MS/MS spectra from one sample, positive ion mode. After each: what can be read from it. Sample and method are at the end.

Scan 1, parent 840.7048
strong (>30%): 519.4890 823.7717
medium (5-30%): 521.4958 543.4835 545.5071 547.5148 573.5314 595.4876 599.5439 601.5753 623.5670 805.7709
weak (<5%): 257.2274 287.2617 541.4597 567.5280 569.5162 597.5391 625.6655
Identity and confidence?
Tentative composition C53H94NO6+. Retention time: 26.1 min.

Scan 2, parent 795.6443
strong (>30%): 795.6455 [C49H88NaO6+ precursor]
medium (5-30%): 491.4085 [C31H55O4+] 493.4242 [C31H57O4+] 513.3903 515.4060 601.5174 623.4996 [C39H68NaO4+]
weak (<5%): 95.0850 [C7H11+] 97.1007 [C7H13+] 109.1008 [C8H13+] 121.1008 [C9H13+] 123.1164 [C9H15+] 135.1164 [C10H15+] 137.1323 [C10H17+] 149.1317 [C11H17+] 155.1427 [C10H19O+] 184.0730 263.2363 [C18H31O+] 265.2518 [C18H33O+] 303.2286 [C18H32NaO2+] 492.4119 494.4270 514.3936 516.4095 519.4387 541.4215 542.4222 545.4544 547.4704 567.4360 [C35H60NaO4+] 569.4524 573.4861 595.4684 [C37H64NaO4+] 596.4691 602.5210 624.5023
Which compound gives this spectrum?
Tentative composition C49H88NaO6+. Retention time: 26.1 min.

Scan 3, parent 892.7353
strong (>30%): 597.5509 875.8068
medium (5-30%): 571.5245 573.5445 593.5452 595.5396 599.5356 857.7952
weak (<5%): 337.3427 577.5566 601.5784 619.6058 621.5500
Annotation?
Tentative composition C57H98NO6+. Retention time: 26.2 min.

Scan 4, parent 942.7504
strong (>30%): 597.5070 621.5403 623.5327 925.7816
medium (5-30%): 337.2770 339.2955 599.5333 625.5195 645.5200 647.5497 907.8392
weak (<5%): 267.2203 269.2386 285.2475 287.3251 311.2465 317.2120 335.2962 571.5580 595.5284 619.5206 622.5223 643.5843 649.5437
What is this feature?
Tentative composition C61H100NO6+. A better scan would help confirm this. Retention time: 26.2 min.

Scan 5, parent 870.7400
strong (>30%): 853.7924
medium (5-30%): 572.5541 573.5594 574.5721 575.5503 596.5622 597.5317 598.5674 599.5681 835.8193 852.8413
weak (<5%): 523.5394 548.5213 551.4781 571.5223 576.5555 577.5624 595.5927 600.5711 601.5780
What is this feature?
Tentative composition C55H98NO6+. The selected precursor is its M+2 isotope peak. Retention time: 26.5 min.

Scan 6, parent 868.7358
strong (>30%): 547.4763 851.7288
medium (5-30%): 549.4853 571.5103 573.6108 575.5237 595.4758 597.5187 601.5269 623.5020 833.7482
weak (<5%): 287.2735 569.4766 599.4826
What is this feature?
Composition C55H98NO6+; not identified further. Retention time: 26.7 min.

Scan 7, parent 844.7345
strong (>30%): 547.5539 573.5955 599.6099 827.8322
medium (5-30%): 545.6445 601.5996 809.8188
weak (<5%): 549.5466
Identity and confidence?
Tentative composition C53H98NO6+. Retention time: 26.8 min.

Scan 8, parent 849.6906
strong (>30%): 849.6924 [C53H94NaO6+ precursor]
medium (5-30%): 547.4716 [C35H63O4+] 569.4533 599.5029 [C39H67O4+] 621.4847 [C39H66NaO4+]
weak (<5%): 95.0851 [C7H11+] 109.1009 [C8H13+] 121.1010 123.1165 [C9H15+] 135.1167 [C10H15+] 211.2053 [C14H27O+] 263.2366 [C18H31O+] 303.2287 [C18H32NaO2+] 545.4553 [C35H61O4+] 548.4747 549.4868 [C35H65O4+] 550.4897 567.4383 568.4398 570.4569 571.4700 572.4729 573.4865 [C37H65O4+] 593.4543 [C37H62NaO4+] 595.4696 596.4718 600.5068 622.4881 623.5004
What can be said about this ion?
Tentative composition C53H94NaO6+. Retention time: 26.8 min.

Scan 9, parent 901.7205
strong (>30%): 621.5546 [C41H74NaO2+]
medium (5-30%): 599.5947 [C38H79O4+] 619.6022 [C41H79O3+] 622.5397 623.5725 883.8444
weak (<5%): 884.8266
Identity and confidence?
Tentative composition C57H98NaO6+. Retention time: 26.9 min.

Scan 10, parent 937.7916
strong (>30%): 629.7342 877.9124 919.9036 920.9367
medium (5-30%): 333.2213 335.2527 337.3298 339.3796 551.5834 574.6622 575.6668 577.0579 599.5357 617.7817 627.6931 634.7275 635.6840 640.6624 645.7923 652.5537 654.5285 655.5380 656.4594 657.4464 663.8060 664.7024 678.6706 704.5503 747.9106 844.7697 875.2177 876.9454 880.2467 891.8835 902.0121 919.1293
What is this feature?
Tentative composition C59H105N2O6+. Another ion of the same compound would help confirm this. Retention time: 26.9 min.

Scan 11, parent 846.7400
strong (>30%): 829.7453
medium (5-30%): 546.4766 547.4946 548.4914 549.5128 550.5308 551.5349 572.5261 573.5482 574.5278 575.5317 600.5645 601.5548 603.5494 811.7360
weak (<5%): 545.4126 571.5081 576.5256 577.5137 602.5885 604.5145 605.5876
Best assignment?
Tentative composition C53H98NO6+. The selected precursor is its M+2 isotope peak. Retention time: 26.9 min.

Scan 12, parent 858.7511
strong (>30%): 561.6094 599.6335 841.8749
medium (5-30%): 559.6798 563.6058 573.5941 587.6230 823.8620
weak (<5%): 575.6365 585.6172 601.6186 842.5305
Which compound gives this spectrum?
Composition C54H100NO6+; not identified further. A better scan would help confirm this. Some main peaks are unassigned, so the spectrum may be mixed. Retention time: 27.1 min.

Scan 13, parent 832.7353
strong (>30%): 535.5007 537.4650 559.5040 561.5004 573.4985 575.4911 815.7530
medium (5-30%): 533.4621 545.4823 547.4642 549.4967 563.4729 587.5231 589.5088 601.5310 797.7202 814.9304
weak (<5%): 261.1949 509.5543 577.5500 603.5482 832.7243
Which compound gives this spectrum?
Tentative composition C52H98NO6+. Retention time: 27.1 min.

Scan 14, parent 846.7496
strong (>30%): 547.5648 549.4966 575.5252 601.5641 829.7510 [C53H99NO5+•]
medium (5-30%): 573.6285 603.5699 811.7607
weak (<5%): 548.4864 576.3362
Best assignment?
Tentative composition C53H100NO6+. Confidence 0.73. Retention time: 27.2 min.

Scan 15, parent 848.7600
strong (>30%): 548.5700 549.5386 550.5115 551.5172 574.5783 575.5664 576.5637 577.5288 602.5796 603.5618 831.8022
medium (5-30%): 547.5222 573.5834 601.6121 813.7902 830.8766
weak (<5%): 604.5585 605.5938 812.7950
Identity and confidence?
Tentative composition C53H100NO6+. The selected precursor is its M+2 isotope peak. Retention time: 27.2 min.

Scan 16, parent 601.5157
strong (>30%): 95.0851 [C7H11+] 601.5168 [C39H69O4+ precursor]
medium (5-30%): 93.0694 [C7H9+] 97.1007 [C7H13+] 107.0851 [C8H11+] 109.1008 [C8H13+] 111.1164 [C8H15+] 121.1009 [C9H13+] 123.1165 [C9H15+] 133.1009 [C10H13+] 135.1166 [C10H15+] 137.1323 [C10H17+] 147.1166 [C11H15+] 149.1322 [C11H17+] 151.1478 [C11H19+] 161.1322 [C12H17+] 163.1478 [C12H19+] 175.1478 [C13H19+] 245.2259 [C18H29+] 247.2415 [C18H31+] 263.2364 [C18H31O+] 265.2520 [C18H33O+]
weak (<5%): 91.0537 [C7H7+] 99.0799 [C6H11O+] 105.0694 [C8H9+] 111.0801 [C7H11O+] 119.0852 [C9H11+] 139.1117 [C9H15O+] 153.1269 [C10H17O+] 165.1633 [C12H21+] 177.1634 [C13H21+] 189.1631 [C14H21+] 264.2399 339.2882 [C21H39O3+] 527.4805 [C36H63O2+ loss of C3H6O2] 545.4908 [C36H65O3+ loss of C3H4O]
Best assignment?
Likely formula C39H70O5 ([M+H-H2O]+, ion C39H69O4+). Confidence 0.85. Retention time: 27.3 min.

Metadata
Acquired on: LTQ Velos ETD
Sample metadata: run type: pooled QC; method: LC-MS/MS lipidomics, positive mode
Study: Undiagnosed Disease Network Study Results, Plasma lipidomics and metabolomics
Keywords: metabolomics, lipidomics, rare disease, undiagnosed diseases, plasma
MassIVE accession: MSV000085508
